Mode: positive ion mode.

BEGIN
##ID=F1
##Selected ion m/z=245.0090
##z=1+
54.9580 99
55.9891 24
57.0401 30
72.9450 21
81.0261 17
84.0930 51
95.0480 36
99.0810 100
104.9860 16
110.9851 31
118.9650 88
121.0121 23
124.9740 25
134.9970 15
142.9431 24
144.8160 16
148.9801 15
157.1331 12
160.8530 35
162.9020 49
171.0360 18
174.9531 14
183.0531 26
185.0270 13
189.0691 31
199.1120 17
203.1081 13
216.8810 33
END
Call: No confident match or formula. Retention 54.3 min.

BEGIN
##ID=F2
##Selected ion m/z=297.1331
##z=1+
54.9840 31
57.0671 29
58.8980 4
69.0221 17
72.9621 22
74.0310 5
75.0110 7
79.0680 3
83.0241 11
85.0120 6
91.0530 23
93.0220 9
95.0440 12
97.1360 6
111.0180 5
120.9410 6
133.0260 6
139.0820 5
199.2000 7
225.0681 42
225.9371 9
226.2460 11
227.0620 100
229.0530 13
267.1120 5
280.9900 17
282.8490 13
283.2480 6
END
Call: No confident match or formula. Retention 54.9 min.

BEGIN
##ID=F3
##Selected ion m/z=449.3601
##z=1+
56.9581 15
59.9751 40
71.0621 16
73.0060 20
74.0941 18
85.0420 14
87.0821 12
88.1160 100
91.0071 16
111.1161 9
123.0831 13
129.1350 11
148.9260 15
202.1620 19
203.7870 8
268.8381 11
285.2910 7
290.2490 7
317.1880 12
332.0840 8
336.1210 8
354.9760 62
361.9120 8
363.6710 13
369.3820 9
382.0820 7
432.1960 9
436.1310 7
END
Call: Tentative composition C26H50NaO4+. This ion alone may not settle the call. Much of the strong signal is not assigned to this ion. Retention 54.6 min.

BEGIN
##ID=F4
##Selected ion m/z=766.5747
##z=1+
86.0010 4
174.8750 3
184.0160 100 C7H7NO3P+
334.8941 3
527.1990 3
577.6671 3
625.6030 14
670.1320 3
679.6100 13
707.7551 4
END
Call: Likely the lipid PC 36:3 (C44H82NO8P, [M+H-H2O]+). Retention 54.5 min.

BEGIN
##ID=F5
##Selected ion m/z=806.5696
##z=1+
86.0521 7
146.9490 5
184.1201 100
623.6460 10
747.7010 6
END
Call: The ion is C46H81NO8P+. A better scan would help confirm this. Much of the strong signal is not assigned to this ion. Retention 54.9 min.

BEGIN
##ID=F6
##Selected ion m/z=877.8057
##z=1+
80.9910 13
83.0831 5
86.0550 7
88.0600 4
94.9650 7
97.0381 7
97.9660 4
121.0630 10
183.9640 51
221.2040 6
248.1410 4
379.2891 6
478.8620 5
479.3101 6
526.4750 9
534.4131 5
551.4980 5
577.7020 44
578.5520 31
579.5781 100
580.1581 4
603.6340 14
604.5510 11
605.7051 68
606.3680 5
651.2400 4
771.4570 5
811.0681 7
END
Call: Tentative composition C55H106NO6+. The selected precursor is its M+1 isotope peak. Retention 54.5 min.

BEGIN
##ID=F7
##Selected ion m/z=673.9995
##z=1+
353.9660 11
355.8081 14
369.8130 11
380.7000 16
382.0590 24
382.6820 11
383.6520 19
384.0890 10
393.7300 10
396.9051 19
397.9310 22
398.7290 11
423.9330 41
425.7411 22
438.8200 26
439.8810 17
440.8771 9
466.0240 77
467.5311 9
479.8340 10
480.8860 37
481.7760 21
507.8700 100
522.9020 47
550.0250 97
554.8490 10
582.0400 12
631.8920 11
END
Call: Likely inorganic or metal-containing ion. Retention 54.3 min.

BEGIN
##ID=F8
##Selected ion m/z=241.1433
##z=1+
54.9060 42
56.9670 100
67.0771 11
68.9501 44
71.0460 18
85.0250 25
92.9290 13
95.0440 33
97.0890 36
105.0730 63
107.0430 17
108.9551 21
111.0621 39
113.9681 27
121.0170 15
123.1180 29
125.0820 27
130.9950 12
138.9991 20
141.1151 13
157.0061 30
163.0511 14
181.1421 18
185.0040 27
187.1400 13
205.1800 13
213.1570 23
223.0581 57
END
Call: Unassigned. Retention 54.5 min.

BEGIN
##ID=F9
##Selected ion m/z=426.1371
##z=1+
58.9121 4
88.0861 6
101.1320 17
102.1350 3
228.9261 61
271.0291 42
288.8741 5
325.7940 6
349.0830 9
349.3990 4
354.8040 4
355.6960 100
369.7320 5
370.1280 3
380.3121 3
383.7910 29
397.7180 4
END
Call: No annotation. Retention 54.4 min.

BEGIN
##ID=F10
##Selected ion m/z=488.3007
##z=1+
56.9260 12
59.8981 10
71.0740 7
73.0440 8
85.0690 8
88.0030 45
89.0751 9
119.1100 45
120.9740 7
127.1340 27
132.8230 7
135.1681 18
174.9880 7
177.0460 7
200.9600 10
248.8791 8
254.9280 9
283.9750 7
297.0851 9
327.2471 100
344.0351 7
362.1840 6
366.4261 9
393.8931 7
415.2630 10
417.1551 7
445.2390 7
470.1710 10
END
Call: Tentative composition C28H42NO6+. Much of the strong signal is not assigned to this ion. Retention 54.5 min.

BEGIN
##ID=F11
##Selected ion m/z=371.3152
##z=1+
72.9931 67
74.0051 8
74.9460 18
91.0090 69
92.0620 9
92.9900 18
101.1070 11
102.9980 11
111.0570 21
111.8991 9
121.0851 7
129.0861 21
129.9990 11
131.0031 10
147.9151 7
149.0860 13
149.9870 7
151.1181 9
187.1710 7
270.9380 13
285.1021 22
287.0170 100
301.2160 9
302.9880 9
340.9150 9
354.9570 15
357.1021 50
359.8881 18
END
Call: Unassigned. Retention 54.4 min.

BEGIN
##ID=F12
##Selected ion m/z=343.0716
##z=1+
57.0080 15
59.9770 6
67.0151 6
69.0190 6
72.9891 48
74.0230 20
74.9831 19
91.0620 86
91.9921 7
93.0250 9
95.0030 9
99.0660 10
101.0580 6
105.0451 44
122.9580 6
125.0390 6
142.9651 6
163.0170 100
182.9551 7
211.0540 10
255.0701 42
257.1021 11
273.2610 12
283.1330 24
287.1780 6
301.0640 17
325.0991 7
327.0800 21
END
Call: Unknown. Retention 54.5 min.

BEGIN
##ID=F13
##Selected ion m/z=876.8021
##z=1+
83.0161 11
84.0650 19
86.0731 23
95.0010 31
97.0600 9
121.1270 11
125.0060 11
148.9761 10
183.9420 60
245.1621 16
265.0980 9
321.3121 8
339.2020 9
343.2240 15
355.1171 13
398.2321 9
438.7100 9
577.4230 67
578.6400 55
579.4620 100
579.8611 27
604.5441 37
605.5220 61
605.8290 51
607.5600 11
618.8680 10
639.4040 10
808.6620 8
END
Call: Tentative composition C55H106NO6+. Retention 54.9 min.

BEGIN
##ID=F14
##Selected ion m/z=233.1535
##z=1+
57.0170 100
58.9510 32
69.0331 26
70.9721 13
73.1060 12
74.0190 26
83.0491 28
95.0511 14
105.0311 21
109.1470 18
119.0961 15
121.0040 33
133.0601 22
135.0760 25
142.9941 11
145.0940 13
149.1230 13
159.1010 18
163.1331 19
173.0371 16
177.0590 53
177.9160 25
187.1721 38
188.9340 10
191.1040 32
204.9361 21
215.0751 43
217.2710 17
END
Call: Tentative composition C15H21O2+. Much of the strong signal is not assigned to this ion. Retention 54.7 min.

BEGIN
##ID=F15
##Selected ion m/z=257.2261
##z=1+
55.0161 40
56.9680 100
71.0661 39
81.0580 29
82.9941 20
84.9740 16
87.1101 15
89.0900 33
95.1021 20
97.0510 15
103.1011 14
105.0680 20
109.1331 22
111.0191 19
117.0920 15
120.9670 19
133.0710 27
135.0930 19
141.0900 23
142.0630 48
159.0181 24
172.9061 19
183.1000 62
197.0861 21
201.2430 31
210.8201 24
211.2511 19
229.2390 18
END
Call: Not annotated. Retention 54.6 min.

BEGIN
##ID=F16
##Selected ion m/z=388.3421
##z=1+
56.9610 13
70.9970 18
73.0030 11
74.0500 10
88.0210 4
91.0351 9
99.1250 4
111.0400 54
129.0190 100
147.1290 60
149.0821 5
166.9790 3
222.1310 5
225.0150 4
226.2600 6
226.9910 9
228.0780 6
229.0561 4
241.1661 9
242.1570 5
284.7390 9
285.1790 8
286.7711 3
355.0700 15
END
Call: Tentative composition C22H46NO4+. Much of the strong signal is not assigned to this ion. Retention 54.5 min.

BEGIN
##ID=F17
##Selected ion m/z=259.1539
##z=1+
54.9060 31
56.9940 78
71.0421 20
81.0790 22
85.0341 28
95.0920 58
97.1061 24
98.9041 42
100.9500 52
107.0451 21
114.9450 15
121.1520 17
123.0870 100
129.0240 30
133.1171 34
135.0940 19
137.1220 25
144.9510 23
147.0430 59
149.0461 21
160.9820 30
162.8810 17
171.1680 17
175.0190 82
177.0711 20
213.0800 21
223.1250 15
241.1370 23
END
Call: No annotation. Retention 54.6 min.

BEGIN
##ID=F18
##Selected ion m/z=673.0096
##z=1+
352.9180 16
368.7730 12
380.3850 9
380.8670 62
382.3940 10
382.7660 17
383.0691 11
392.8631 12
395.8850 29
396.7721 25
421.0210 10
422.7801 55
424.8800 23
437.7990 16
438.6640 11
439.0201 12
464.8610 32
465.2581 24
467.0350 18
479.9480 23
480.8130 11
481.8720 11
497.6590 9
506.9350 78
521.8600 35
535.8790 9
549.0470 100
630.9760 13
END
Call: Likely inorganic or metal-containing ion. Retention 54.9 min.

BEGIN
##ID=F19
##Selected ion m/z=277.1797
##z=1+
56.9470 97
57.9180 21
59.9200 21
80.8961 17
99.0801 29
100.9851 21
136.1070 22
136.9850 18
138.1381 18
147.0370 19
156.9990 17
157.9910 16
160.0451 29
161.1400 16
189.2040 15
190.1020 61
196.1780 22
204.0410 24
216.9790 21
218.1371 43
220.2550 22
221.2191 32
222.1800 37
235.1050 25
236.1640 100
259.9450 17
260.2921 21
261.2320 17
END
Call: Tentative composition C17H25O3+. This ion alone may not settle the call. Much of the strong signal is not assigned to this ion. Retention 54.5 min.

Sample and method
Organism or sample type: Homo sapiens
MS platform: Orbitrap Eclipse
Method: MS/MS in quadrupole linear ion trap
Material: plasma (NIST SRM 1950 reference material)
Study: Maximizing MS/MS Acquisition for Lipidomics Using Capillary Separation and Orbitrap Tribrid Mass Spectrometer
